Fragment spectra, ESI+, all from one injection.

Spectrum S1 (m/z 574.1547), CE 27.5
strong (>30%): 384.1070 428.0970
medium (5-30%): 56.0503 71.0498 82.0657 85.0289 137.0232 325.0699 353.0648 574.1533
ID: Precursor loses C6H10O4 to 428.0970. Small ions: 85.0289 C4H5O2+, 82.0657 C5H8N+, 71.0498 C4H7O+.

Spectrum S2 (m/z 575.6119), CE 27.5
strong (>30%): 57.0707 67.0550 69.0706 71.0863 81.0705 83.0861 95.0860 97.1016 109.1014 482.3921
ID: Tentative composition C40H79O+.
Fragment ions: 57.0707: C4H9+; 67.0550: C5H7+; 69.0706: C5H9+; 71.0863: C5H11+; 81.0705: C6H9+; 83.0861: C6H11+; 95.0860: C7H11+; 97.1016: C7H13+; 109.1014: C8H13+

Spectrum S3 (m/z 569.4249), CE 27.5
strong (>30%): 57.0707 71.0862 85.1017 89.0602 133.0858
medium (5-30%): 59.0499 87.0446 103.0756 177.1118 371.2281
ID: [M+H]+ of C29H60O10; a weak lead is CCCCCCCCCCCOCCOCCOCCOCCOCCOCCOCCOCCOCCO or something close to it. Likely class: Organooxygen compounds.
Fragment ions: 57.0707: C4H9+; 59.0499: C3H7O+; 71.0862: C5H11+; 85.1017: C6H13+; 87.0446: C4H7O2+; 89.0602: C4H9O2+; 103.0756: C5H11O2+; 133.0858: C6H13O3+; 177.1118: C8H17O4+; 371.2281: C16H35O9+
Candidates for C29H60O10 [M+H]+, with the chance of each: 0.51 CCCCCCCCCCCOCCOCCOCCOCCOCCOCCOCCOCCOCCO; 0.49 other

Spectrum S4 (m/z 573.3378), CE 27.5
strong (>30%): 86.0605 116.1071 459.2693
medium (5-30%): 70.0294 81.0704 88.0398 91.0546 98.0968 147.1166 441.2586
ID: Formula candidates: C28H49N2O10+ (score 0.75, explains 100%). The first would be C28H48N2O10 as [M+H]+. Assuming C28H49N2O10+: assigned ions: 459.2693 C22H39N2O8+, 441.2586 C22H37N2O7+, 147.1166 C11H15+, 116.1071 C6H14NO+, 98.0968 C6H12N+, 91.0546 C7H7+, 88.0398 C3H6NO2+, 86.0605 C4H8NO+, 81.0704 C6H9+, 70.0294 C3H4NO+.

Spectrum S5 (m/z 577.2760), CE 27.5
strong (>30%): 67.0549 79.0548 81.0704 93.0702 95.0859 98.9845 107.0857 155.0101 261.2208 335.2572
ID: Tentative composition C27H46O11P+.
Fragment ions: 67.0549: C5H7+; 79.0548: C6H7+; 81.0704: C6H9+; 93.0702: C7H9+; 95.0859: C7H11+; 98.9845: H4O4P+; 107.0857: C8H11+; 155.0101: C3H8O5P+; 261.2208: C18H29O+; 335.2572: C21H35O3+

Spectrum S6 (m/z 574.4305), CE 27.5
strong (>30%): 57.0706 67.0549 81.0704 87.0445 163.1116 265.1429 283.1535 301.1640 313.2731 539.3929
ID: Tentative composition C31H60NO8+.
Fragment ions: 57.0706: C4H9+; 67.0549: C5H7+; 81.0704: C6H9+; 87.0445: C4H7O2+; 163.1116: C11H15O+; 265.1429: C15H21O4+; 283.1535: C15H23O5+; 301.1640: C15H25O6+; 313.2731: C19H37O3+; 539.3929: C31H55O7+

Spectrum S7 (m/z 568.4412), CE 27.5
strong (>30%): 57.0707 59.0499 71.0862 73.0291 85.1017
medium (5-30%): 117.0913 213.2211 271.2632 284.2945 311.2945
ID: Small ions: 117.0913 C6H13O2+, 85.1017 C6H13+, 73.0291 C3H5O2+, 71.0862 C5H11+.

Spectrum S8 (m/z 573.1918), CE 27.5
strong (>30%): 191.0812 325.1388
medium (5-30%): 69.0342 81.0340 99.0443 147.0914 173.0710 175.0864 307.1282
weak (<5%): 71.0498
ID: Formula candidates: C24H33N2O14+ (score 0.83, explains 95%). Assuming C24H33N2O14+: main product ions: 325.1388 C15H21N2O6+, 307.1282 C15H19N2O5+, 191.0812 C10H11N2O2+, 175.0864 C10H11N2O+, 173.0710 C10H9N2O+, 147.0914 C9H11N2+, 99.0443 C5H7O2+, 81.0340 C5H5O+, 71.0498 C4H7O+, 69.0342 C4H5O+.

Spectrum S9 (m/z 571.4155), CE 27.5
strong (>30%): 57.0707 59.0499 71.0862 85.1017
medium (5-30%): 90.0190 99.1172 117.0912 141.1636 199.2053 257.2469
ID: Tentative composition C30H60NaO8+. This spectrum alone may not be enough to confirm it.
Fragment ions: 57.0707: C4H9+; 59.0499: C3H7O+; 71.0862: C5H11+; 85.1017: C6H13+; 99.1172: C7H15+; 117.0912: C6H13O2+; 141.1636: C10H21+; 199.2053: C13H27O+; 257.2469: C16H33O2+

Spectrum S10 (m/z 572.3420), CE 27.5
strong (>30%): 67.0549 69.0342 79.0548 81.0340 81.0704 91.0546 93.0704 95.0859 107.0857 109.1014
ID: Small ions: 109.1014 C8H13+, 107.0857 C8H11+, 95.0859 C7H11+, 93.0704 C7H9+, 91.0546 C7H7+, 81.0704 C6H9+, 81.0340 C5H5O+, 79.0548 C6H7+, 67.0549 C5H7+. Often a marker: 91.0546 (benzyl or tropylium); isomers are possible.

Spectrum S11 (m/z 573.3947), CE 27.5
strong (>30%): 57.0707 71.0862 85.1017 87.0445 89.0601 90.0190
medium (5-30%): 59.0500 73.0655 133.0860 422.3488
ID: Small ions: 133.0860 C6H13O3+, 89.0601 C4H9O2+, 87.0445 C4H7O2+, 85.1017 C6H13+, 73.0655 C4H9O+, 71.0862 C5H11+. Often a marker: 133.0860 (polyethylene glycol unit), 89.0601 (polyethylene glycol unit); isomers are possible.

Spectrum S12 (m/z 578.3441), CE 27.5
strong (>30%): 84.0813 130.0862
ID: Formula candidates: C28H53NO9P+ (score 0.63, explains 95%); C33H49NNaO6+ (score 0.09, explains 95%). The first would be C28H52NO9P as [M+H]+. Assuming C28H53NO9P+: assigned ions: 130.0862 C6H12NO2+, 84.0813 C5H10N+.

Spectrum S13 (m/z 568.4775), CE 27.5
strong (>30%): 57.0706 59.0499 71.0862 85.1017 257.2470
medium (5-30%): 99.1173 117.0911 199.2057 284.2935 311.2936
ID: [M+NH4]+ of C30H62O8; a weak lead is CCCCCCCCCCCCOCC(C)OCC(C)OCC(C)OCC(C)OCCOCCOCCO or something close to it. Likely class: Organooxygen compounds.
Fragment ions: 57.0706: C4H9+; 59.0499: C3H7O+; 71.0862: C5H11+; 85.1017: C6H13+; 99.1173: C7H15+; 117.0911: C6H13O2+; 199.2057: C13H27O+; 257.2470: C16H33O2+; 311.2936: C20H39O2+
Candidates for C30H62O8 [M+NH4]+, with the chance of each: 0.21 CCCCCCCCCCCCOCC(C)OCC(C)OCC(C)OCC(C)OCCOCCOCCO; 0.14 CCCCCCCCCCCCCOCC(C)OCC(C)OCC(C)OCCOCCOCCOCCO; 0.65 other

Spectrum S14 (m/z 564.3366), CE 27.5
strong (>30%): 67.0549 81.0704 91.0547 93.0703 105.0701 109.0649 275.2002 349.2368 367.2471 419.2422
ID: A weak lead: MGMG 18:3;O2, C27H46O11, [M+NH4]+.
Fragment ions: 67.0549: C5H7+; 81.0704: C6H9+; 91.0547: C7H7+; 93.0703: C7H9+; 105.0701: C8H9+; 109.0649: C7H9O+; 275.2002: C18H27O2+; 367.2471: C21H35O5+; 419.2422: C24H35O6+

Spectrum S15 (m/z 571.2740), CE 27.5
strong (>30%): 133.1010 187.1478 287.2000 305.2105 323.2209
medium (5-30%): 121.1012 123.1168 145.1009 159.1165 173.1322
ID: Ion C28H43O12+, likely [M+H]+ of C28H42O12; structure open.
Fragment ions: 121.1012: C9H13+; 123.1168: C9H15+; 133.1010: C10H13+; 145.1009: C11H13+; 159.1165: C12H15+; 173.1322: C13H17+; 187.1478: C14H19+; 287.2000: C19H27O2+; 305.2105: C19H29O3+; 323.2209: C19H31O4+

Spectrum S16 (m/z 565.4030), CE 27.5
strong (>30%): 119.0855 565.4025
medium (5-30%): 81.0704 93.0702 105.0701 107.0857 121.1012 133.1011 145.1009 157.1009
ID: [M+H]+ of C40H52O2; a weak lead is CC(C#CC1=C(C)CC(O)CC1(C)C)=CC=CC(C)=CC=CC=C(C)C=CC=C(C)C#CC1C(C)=CC(O)CC1(C)C or something close to it. Likely class: Prenol lipids.
Fragment ions: 81.0704: C6H9+; 93.0702: C7H9+; 105.0701: C8H9+; 107.0857: C8H11+; 119.0855: C9H11+; 121.1012: C9H13+; 133.1011: C10H13+; 145.1009: C11H13+; 157.1009: C12H13+; 565.4025: C40H53O2+ precursor
Candidates, with the chance of each: 0.05 violaxanthin, CC(C=CC=C(C)C=CC12OC1(C)CC(O)CC2(C)C)=CC=CC=C(C)C=CC=C(C)C=CC12OC1(C)CC(O)CC2(C)C as [M+H-2H2O]+; 0.05 CC(C#CC1=C(C)CC(O)CC1(C)C)=CC=CC(C)=CC=CC=C(C)C=CC=C(C)C#CC1C(C)=CC(O)CC1(C)C as [M+H]+; 0.90 other

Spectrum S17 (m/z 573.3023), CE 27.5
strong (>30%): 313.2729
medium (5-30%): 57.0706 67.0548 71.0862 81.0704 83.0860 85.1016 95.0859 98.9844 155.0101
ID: Probably LPI 16:0, C25H49O12P, as [M+H]+.
Fragment ions: 57.0706: C4H9+; 67.0548: C5H7+; 71.0862: C5H11+; 81.0704: C6H9+; 83.0860: C6H11+; 85.1016: C6H13+; 95.0859: C7H11+; 98.9844: H4O4P+; 155.0101: C3H8O5P+; 313.2729: C19H37O3+

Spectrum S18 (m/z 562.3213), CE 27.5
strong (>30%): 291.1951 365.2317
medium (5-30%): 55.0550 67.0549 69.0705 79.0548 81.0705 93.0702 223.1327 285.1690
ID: Ion C27H48NO11+, likely [M+NH4]+ of C27H44O11; structure open.
Fragment ions: 55.0550: C4H7+; 67.0549: C5H7+; 69.0705: C5H9+; 79.0548: C6H7+; 81.0705: C6H9+; 93.0702: C7H9+; 223.1327: C13H19O3+; 285.1690: C15H25O5+; 291.1951: C18H27O3+; 365.2317: C21H33O5+

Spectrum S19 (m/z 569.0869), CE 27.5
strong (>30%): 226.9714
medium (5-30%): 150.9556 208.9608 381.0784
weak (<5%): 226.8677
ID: Reads as inorganic or metal-containing ion.

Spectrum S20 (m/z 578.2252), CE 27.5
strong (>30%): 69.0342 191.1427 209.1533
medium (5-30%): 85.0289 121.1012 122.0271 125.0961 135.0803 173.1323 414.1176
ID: Small ions: 173.1323 C13H17+, 135.0803 C9H11O+, 125.0961 C8H13O+, 121.1012 C9H13+, 85.0289 C4H5O2+, 69.0342 C4H5O+.

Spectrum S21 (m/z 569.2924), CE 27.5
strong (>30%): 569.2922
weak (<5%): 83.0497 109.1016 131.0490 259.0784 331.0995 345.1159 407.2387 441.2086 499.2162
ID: Tentative composition C27H46NaO11+.
Fragment ions: 83.0497: C5H7O+; 109.1016: C8H13+; 131.0490: C9H7O+; 259.0784: C9H16NaO7+; 331.0995: C12H20NaO9+; 345.1159: C13H22NaO9+; 441.2086: C20H34NaO9+; 499.2162: C22H36NaO11+; 569.2922: C27H46NaO11+ precursor

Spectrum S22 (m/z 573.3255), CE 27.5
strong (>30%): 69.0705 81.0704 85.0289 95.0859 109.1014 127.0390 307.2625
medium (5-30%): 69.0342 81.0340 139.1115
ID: Ion C29H49O11+, likely [M+H]+ of C29H48O11; structure open.
Fragment ions: 69.0342: C4H5O+; 69.0705: C5H9+; 81.0340: C5H5O+; 81.0704: C6H9+; 85.0289: C4H5O2+; 95.0859: C7H11+; 109.1014: C8H13+; 127.0390: C6H7O3+; 139.1115: C9H15O+; 307.2625: C20H35O2+

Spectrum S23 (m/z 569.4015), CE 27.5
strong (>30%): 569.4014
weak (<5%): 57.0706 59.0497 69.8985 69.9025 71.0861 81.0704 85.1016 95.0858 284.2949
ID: Tentative composition C30H58NaO8+.

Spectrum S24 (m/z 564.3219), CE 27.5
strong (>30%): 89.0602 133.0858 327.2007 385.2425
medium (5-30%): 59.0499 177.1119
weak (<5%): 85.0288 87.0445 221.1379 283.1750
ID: Tentative composition C27H50NO9S+. This spectrum alone may not be enough to confirm it.
Fragment ions: 59.0499: C3H7O+; 85.0288: C4H5O2+; 87.0445: C4H7O2+; 89.0602: C4H9O2+; 133.0858: C6H13O3+; 177.1119: C8H17O4+; 221.1379: C10H21O5+; 283.1750: C12H27O7+; 327.2007: C14H31O8+

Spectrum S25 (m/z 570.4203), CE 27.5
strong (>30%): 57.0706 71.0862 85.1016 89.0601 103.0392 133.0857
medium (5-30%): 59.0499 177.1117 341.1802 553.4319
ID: Ion C28H60NO10+, likely [M+NH4]+ of C28H56O10; structure open. Likely class: Carboxylic acids and derivatives.
Fragment ions: 57.0706: C4H9+; 59.0499: C3H7O+; 71.0862: C5H11+; 85.1016: C6H13+; 89.0601: C4H9O2+; 103.0392: C4H7O3+; 133.0857: C6H13O3+; 177.1117: C8H17O4+; 341.1802: C14H29O9+

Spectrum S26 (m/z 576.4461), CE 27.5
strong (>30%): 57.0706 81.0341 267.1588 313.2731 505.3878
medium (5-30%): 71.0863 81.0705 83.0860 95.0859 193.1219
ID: Tentative composition C31H62NO8+.
Fragment ions: 57.0706: C4H9+; 71.0863: C5H11+; 81.0341: C5H5O+; 81.0705: C6H9+; 83.0860: C6H11+; 95.0859: C7H11+; 193.1219: C12H17O2+; 267.1588: C15H23O4+; 313.2731: C19H37O3+; 505.3878: C31H53O5+

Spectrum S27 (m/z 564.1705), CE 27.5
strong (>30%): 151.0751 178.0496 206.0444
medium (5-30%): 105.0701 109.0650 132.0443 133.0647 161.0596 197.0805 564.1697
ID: Tentative composition C26H30NO13+.
Fragment ions: 105.0701: C8H9+; 109.0650: C7H9O+; 132.0443: C8H6NO+; 133.0647: C9H9O+; 151.0751: C9H11O2+; 161.0596: C10H9O2+; 178.0496: C9H8NO3+; 197.0805: C10H13O4+; 206.0444: C10H8NO4+; 564.1697: C26H30NO13+ precursor

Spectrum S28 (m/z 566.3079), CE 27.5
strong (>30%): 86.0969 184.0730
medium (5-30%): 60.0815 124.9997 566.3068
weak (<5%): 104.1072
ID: Formula candidates: C26H49NO10P+ (score 0.58, explains 88%); C31H45NNaO7+ (score 0.38, explains 88%). The first would be C26H48NO10P as [M+H]+. Assuming C26H49NO10P+: fragments: 184.0730 C5H15NO4P+, 124.9997 C2H6O4P+, 104.1072 C5H14NO+, 86.0969 C5H12N+, 60.0815 C3H10N+.

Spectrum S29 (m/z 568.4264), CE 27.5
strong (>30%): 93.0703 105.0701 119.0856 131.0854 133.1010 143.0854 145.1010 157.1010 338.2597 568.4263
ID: Formula candidates: C36H59NO2P+ (score 0.14, explains 100%). Small ions: 157.1010 C12H13+, 145.1010 C11H13+, 143.0854 C11H11+, 133.1010 C10H13+, 131.0854 C10H11+, 119.0856 C9H11+, 105.0701 C8H9+, 93.0703 C7H9+.

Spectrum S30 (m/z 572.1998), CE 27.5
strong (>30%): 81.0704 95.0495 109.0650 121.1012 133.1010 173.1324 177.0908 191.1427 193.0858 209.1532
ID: Formula candidates: C22H38NO14S+ (score 0.16, explains 100%). Small ions: 173.1324 C13H17+, 133.1010 C10H13+, 121.1012 C9H13+, 109.0650 C7H9O+, 95.0495 C6H7O+, 81.0704 C6H9+.

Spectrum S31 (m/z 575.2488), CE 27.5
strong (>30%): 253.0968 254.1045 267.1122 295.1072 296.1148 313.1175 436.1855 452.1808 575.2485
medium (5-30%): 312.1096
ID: Formula candidates: C28H41ClN2NaO7+ (score 0.15, explains 100%).

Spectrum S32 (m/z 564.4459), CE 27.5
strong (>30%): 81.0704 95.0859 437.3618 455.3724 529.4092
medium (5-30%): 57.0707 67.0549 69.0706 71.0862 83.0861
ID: [M+NH4]+ of C30H58O8; a weak lead is bis(2,3-dihydroxypropyl) tetracosanedioate, O=C(CCCCCCCCCCCCCCCCCCCCCCC(=O)OCC(O)CO)OCC(O)CO or something close to it.
Fragment ions: 57.0707: C4H9+; 67.0549: C5H7+; 69.0706: C5H9+; 71.0862: C5H11+; 81.0704: C6H9+; 83.0861: C6H11+; 95.0859: C7H11+; 437.3618: C27H49O4+; 455.3724: C27H51O5+; 529.4092: C30H57O7+
Candidates for C30H58O8 [M+NH4]+, with the chance of each: 0.35 bis(2,3-dihydroxypropyl) tetracosanedioate, O=C(CCCCCCCCCCCCCCCCCCCCCCC(=O)OCC(O)CO)OCC(O)CO; 0.03 O=C(CCCCCCCCCCCCCCCCCCCCCCC(=O)OC(CO)CO)OC(CO)CO (in silico); 0.62 other

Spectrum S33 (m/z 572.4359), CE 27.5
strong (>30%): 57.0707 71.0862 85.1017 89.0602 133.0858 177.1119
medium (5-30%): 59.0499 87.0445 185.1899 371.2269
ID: [M+NH4]+ of C28H58O10; a weak lead is CCCCCCCCCCOCCOCCOCCOCCOCCOCCOCCOCCOCCO or something close to it. Likely class: Organooxygen compounds.
Fragment ions: 57.0707: C4H9+; 59.0499: C3H7O+; 71.0862: C5H11+; 85.1017: C6H13+; 87.0445: C4H7O2+; 89.0602: C4H9O2+; 133.0858: C6H13O3+; 177.1119: C8H17O4+; 185.1899: C12H25O+; 371.2269: C16H35O9+
Candidates for C28H58O10 [M+NH4]+, with the chance of each: 0.52 CCCCCCCCCCOCCOCCOCCOCCOCCOCCOCCOCCOCCO; 0.04 CC(C)CCCCCCCOCCOCCOCCOCCOCCOCCOCCOCCOCCO; 0.44 other

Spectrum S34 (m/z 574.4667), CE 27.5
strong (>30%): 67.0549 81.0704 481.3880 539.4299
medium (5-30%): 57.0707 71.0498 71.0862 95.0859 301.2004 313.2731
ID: Tentative composition C32H64NO7+.
Fragment ions: 57.0707: C4H9+; 67.0549: C5H7+; 71.0498: C4H7O+; 71.0862: C5H11+; 81.0704: C6H9+; 95.0859: C7H11+; 301.2004: C16H29O5+; 313.2731: C19H37O3+; 481.3880: C29H53O5+; 539.4299: C32H59O6+

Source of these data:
Source given for the study: Pithecellobium dulce
Instrument: Q Exactive
Study: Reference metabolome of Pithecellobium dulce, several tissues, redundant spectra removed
